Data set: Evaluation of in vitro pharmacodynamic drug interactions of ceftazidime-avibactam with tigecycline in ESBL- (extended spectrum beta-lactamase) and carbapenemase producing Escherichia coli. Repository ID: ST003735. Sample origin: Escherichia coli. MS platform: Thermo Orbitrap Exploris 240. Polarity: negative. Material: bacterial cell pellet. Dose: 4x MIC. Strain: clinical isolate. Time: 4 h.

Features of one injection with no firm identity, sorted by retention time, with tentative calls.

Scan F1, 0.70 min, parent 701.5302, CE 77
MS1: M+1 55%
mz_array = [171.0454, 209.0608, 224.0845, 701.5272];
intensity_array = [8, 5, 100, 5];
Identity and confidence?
Ion formula probably C50H69O2-. Estimated probability 0.74.
Annotated peaks: 701.5272 C50H69O2- precursor; 224.0845 C15H12O2-•; 209.0608 C14H9O2-; 171.0454 C11H7O2-
Possible structures for C50H70O2 [M-H]- (probability): 2-demethylmenaquinone-8, CC(C)=CCCC(C)=CCCC(C)=CCCC(C)=CCCC(C)=CCCC(C)=CCCC(C)=CCCC(C)=CCC1=CC(=O)c2ccccc2C1=O (42%); not listed (58%)

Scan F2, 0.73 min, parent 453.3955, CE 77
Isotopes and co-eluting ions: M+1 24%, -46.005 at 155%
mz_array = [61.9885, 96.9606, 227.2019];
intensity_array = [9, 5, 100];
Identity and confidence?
Ion formula probably C28H53O4-. Likely class: Fatty Acyls. Estimated probability 0.85.
Annotated peaks: 227.2019 C14H27O2-

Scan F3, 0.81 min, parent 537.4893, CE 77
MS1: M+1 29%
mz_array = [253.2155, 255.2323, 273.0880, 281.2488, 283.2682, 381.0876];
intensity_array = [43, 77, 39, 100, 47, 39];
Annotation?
[M-H]- of C34H66O4; a weak lead is Hexadecanoyl-8-hydroxyoctadecanoate ester, CCCCCCCCCCCCCCCC(=O)OC(CCCCCCCCCC)CCCCCCC(=O)O or something close to it.

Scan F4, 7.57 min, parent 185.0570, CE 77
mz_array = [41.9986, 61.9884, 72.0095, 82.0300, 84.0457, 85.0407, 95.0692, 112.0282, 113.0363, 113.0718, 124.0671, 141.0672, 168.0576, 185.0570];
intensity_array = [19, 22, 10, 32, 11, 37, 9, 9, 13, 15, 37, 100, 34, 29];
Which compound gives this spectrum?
Neutral losses: CO2 to 141.0672. No formula scored well. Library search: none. The spectrum may be mixed.

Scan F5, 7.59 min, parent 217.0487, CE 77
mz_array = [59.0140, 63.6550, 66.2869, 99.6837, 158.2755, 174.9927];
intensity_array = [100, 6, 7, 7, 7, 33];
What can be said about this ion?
Likely Mannitol, OCC(O)C(O)C(O)C(O)CO or a close isomer (C6H14O6, [M+Cl]-). Estimated probability 0.78. The spectrum may be mixed.
Annotated peaks: 59.0140 C2H3O2- loss of C4H11ClO4
Possible structures for C6H14O6 [M+Cl]- (probability): Mannitol, OCC(O)C(O)C(O)C(O)CO (22%); not listed (78%)

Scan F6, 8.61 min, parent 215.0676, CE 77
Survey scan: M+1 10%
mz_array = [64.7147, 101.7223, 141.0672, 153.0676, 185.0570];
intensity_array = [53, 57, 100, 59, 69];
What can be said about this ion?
C8H11N2O5-; most likely C8H12N2O5 as [M-H]-. No structure assigned. Likely class: Carboxylic acids and derivatives. Estimated probability 0.85.
Annotated peaks: 185.0570 C7H9N2O4- loss of CH2O; 153.0676 C7H9N2O2- loss of CH2O3; 141.0672 C6H9N2O2- loss of C2H2O3
Possible structures for C8H12N2O5 [M-H]- (probability): O=C1CCC(C(=O)NC(CO)C(=O)O)N1 (20%); not listed (80%)

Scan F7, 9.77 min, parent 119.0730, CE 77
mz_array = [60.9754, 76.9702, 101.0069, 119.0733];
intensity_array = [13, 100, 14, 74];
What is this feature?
Reads as inorganic or metal-containing ion. Estimated probability 0.80. The spectrum may be mixed.

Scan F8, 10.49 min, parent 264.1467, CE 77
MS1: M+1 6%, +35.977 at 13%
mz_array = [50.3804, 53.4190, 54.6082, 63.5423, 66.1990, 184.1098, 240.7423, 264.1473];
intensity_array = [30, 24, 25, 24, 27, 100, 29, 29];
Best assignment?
Composition C12H18N5O2-; not identified further. A better scan would help confirm this. Some main peaks are unassigned, so the spectrum may be mixed.

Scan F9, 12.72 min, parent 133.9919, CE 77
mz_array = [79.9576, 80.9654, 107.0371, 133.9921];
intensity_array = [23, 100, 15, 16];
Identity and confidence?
Likely 2-cyanoethanesulfonic acid, N#CCCS(=O)(=O)O (C3H5NO3S, [M-H]-). Likely class: Organic sulfonic acids and derivatives. Estimated probability 0.78. The spectrum may be mixed.
Annotated peaks: 133.9921 C3H4NO3S- precursor; 80.9654 HO3S- loss of C3H3N
Possible structures for C3H5NO3S [M-H]- (probability): 2-cyanoethanesulfonic acid, N#CCCS(=O)(=O)O (78%); not listed (22%)
